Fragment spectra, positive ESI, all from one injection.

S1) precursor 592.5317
strong (>30%): 81.0706 [C6H9+] 93.0705 [C7H9+] 95.0862 [C7H11+] 109.1017 [C8H13+] 121.1017 [C9H13+] 123.1173 [C9H15+] 149.1329 [C11H17+] 195.1381 [C12H19O2+] 263.2371 [C18H31O+] 385.3478 403.3571 [C27H47O2+]
medium (5-30%): 79.0549 [C6H7+] 83.0863 [C6H11+] 97.1019 [C7H13+] 105.0704 [C8H9+] 107.0860 [C8H11+] 133.1016 [C10H13+] 135.1172 [C10H15+] 161.1326 [C12H17+] 227.1647 [C13H23O3+] 443.3894 557.4911
Assignment: Tentative composition C37H70NO4+. This ion alone may not settle the call. RT = 11.9 min

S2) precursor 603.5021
strong (>30%): 81.0707 [C6H9+] 83.0862 [C6H11+] 93.0706 [C7H9+] 95.0862 [C7H11+] 97.1019 [C7H13+] 107.0862 [C8H11+] 109.1019 [C8H13+] 119.0859 [C9H11+] 121.1015 [C9H13+] 125.0966 [C8H13O+] 133.1015 [C10H13+] 135.1174 [C10H15+] 147.1172 [C11H15+] 149.1328 [C11H17+] 159.1185 175.1484 [C13H19+] 403.3573 [C27H47O2+] 489.3937 [C31H53O4+] 571.4692 585.4864 [C38H65O4+ (loss of H2O)]
medium (5-30%): 105.0706 [C8H9+] 145.1016 [C11H13+]
Assignment: Tentative composition C38H67O5+. This scan alone may not settle the call. RT = 11.9 min

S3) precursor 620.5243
strong (>30%): 81.0706 [C6H9+] 93.0704 [C7H9+] 95.0862 [C7H11+] 105.0704 [C8H9+] 107.0861 [C8H11+] 109.1017 [C8H13+] 119.0860 [C9H11+] 121.1014 [C9H13+] 123.1171 [C9H15+] 133.1013 [C10H13+] 135.1171 [C10H15+] 293.2481 [C19H33O2+] 403.3576 [C27H47O2+] 503.4122 [C32H55O4+] 571.4730 [C37H63O4+ (loss of CH7NO)] 585.4877 [C38H65O4+ (loss of H2O + NH3)]
medium (5-30%): 97.1016 [C7H13+] 125.0965 [C8H13O+] 145.1016 [C11H13+] 161.1326 [C12H17+] 173.1327 [C13H17+] 175.1485 [C13H19+]
Assignment: Tentative composition C38H70NO5+. RT = 11.9 min

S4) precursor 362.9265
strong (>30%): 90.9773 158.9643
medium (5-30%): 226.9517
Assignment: Likely salt cluster ion: C5H5O10Na6+. RT = 11.9 min

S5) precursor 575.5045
strong (>30%): 81.0706 [C6H9+] 93.0705 [C7H9+] 95.0862 [C7H11+] 109.1017 [C8H13+] 121.1017 [C9H13+] 123.1171 [C9H15+] 135.1170 [C10H15+] 173.1179 [C9H17O3+] 263.2369 [C18H31O+]
medium (5-30%): 79.0548 [C6H7+] 83.0862 [C6H11+] 97.1017 [C7H13+] 107.0860 [C8H11+] 119.0859 [C9H11+] 133.1012 [C10H13+] 149.1327 [C11H17+] 161.1329 [C12H17+] 163.1483 [C12H19+] 187.1332 [C10H19O3+] 403.3561 [C27H47O2+] 557.4952 [C37H65O3+ (loss of H2O)] 575.5065 [precursor]
Assignment: C37H67O4+; most likely C37H68O5 as [M+H-H2O]+. No structure assigned. Class: Glycerolipids. This scan alone may not settle the call. RT = 11.9 min

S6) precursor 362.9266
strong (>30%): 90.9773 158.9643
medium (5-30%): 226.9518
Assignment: Likely salt cluster ion: C5H5O10Na6+. RT = 12.0 min

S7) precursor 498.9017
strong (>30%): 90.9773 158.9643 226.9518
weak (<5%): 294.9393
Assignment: Likely salt cluster ion: C7H3O10F6Na6+. RT = 12.0 min

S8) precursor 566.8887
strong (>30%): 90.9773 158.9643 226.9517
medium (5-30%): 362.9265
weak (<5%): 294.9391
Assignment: Likely inorganic or metal-containing ion. RT = 12.1 min

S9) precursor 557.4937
strong (>30%): 81.0706 [C6H9+] 93.0706 [C7H9+] 95.0861 [C7H11+] 109.1017 [C8H13+] 121.1018 [C9H13+] 123.1172 [C9H15+] 557.4973 [precursor]
medium (5-30%): 79.0549 [C6H7+] 83.0862 [C6H11+] 85.0767 91.0550 [C7H7+] 105.0705 [C8H9+] 107.0858 [C8H11+] 119.0859 [C9H11+] 133.1013 [C10H13+] 135.1168 [C10H15+] 137.1328 [C10H17+] 147.1173 [C11H15+] 149.1325 [C11H17+] 161.1328 [C12H17+] 263.2369 [C18H31O+] 525.4659 [C36H61O2+ (loss of CH4O)]
Assignment: Tentative composition C37H65O3+. RT = 12.1 min

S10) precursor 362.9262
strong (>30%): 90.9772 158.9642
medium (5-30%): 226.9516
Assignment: Likely inorganic or metal-containing ion. RT = 12.1 min

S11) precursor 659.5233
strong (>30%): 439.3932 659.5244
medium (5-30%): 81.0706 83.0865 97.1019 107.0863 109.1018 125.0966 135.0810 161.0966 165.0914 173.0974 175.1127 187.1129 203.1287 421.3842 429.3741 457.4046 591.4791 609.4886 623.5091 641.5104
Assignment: Candidate ion formulas, none certain: C41H71O6+ 0.78; C39H72NaO6+ 0.16. Top candidate: [M+H]+ of C41H70O6. Assuming C41H71O6+: fragment formulas: 609.4886 C40H65O4+, 591.4791 C40H63O3+, 457.4046 C31H53O2+, 439.3932 C31H51O+, 429.3741 C29H49O2+, 421.3842 C31H49+, 203.1287 C10H19O4+, 187.1129 C13H15O+, 175.1127 C12H15O+, 173.0974 C12H13O+, 165.0914 C10H13O2+, 161.0966 C11H13O+, 135.0810 C9H11O+, 125.0966 C8H13O+, 109.1018 C8H13+, 107.0863 C8H11+, 97.1019 C7H13+, 83.0865 C6H11+, 81.0706 C6H9+. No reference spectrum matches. RT = 12.1 min

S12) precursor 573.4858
strong (>30%): 95.0861 [C7H11+] 573.4885 [precursor]
medium (5-30%): 79.0550 [C6H7+] 81.0706 [C6H9+] 83.0863 [C6H11+] 93.0706 [C7H9+] 97.1017 [C7H13+] 105.0703 [C8H9+] 107.0862 [C8H11+] 109.1017 [C8H13+] 119.0860 [C9H11+] 121.1015 [C9H13+] 133.1018 [C10H13+] 135.1171 [C10H15+] 151.1483 [C11H19+] 161.1326 [C12H17+] 165.0912 [C10H13O2+] 175.1484 [C13H19+] 199.1469 319.2637 [C21H35O2+] 523.4506 [C36H59O2+ (loss of CH6O2)] 555.4668
Assignment: Tentative composition C37H65O4+. The call may need more than this one scan. RT = 12.2 min

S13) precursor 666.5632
strong (>30%): 81.0706 [C6H9+] 90.9773 95.0862 [C7H11+] 158.9642 226.9516 525.4673 557.4926 [C37H65O3+]
medium (5-30%): 83.0862 [C6H11+] 93.0706 [C7H9+] 107.0861 [C8H11+] 109.1017 [C8H13+] 121.1015 [C9H13+] 123.1173 [C9H15+] 133.1016 [C10H13+] 135.1170 [C10H15+] 293.2468 [C19H33O2+] 311.2947 [C20H39O2+] 356.2176 507.4540 539.4844 [C37H63O2+] 598.4414 631.5268
Assignment: Tentative composition C40H76NO6+. RT = 12.2 min

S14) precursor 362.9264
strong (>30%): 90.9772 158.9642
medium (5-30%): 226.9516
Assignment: Likely salt cluster ion: C5H5O10Na6+. RT = 12.2 min

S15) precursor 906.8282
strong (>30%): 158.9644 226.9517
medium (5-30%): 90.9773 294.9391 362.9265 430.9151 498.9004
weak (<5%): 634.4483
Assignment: Likely salt cluster ion: C13H13O26Na14+. This scan alone may not settle the call. RT = 12.3 min

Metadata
Organism: Mus musculus
Mass spectrometer: Q Exactive
Material: feces
Health: healthy
Method: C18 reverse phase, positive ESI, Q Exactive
Extract: methanol-water (4:1)
Title: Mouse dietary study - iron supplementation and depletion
